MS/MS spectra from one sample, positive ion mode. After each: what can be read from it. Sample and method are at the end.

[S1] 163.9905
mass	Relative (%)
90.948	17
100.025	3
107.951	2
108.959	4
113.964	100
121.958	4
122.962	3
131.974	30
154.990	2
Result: Likely inorganic or metal-containing ion. RT = 13.1 min

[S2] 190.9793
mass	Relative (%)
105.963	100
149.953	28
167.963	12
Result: Likely inorganic or metal-containing ion. RT = 13.1 min

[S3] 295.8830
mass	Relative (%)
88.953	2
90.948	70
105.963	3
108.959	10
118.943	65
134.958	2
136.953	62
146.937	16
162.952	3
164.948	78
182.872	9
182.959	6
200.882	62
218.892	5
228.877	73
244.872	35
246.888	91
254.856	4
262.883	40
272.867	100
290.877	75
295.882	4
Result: Likely inorganic or metal-containing ion. RT = 13.1 min

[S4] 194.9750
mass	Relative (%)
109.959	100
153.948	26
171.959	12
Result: Likely inorganic or metal-containing ion. RT = 13.1 min

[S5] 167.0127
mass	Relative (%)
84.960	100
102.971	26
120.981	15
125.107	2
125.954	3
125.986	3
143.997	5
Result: Likely inorganic or metal-containing ion. RT = 13.1 min

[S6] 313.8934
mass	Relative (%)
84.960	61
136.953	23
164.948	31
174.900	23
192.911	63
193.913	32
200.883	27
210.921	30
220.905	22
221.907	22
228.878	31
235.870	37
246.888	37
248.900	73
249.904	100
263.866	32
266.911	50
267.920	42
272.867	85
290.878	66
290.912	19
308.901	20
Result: Likely inorganic or metal-containing ion. RT = 13.2 min

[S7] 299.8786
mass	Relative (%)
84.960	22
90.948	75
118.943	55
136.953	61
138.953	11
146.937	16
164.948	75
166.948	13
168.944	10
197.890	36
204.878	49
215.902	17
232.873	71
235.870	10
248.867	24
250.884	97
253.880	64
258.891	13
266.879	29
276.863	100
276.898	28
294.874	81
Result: Likely inorganic or metal-containing ion. RT = 13.2 min

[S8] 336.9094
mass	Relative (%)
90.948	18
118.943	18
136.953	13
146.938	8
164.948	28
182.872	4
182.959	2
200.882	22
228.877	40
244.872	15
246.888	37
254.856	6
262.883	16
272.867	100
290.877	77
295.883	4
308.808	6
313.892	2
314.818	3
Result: Likely inorganic or metal-containing ion. RT = 13.2 min

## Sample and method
Source given for the study: environmental samples
Mass spectrometer: Q Exactive
Preparation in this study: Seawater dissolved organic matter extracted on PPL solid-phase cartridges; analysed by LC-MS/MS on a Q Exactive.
Setting: coastal survey (MBHUI)
Extract: PPL solid phase extraction
Material: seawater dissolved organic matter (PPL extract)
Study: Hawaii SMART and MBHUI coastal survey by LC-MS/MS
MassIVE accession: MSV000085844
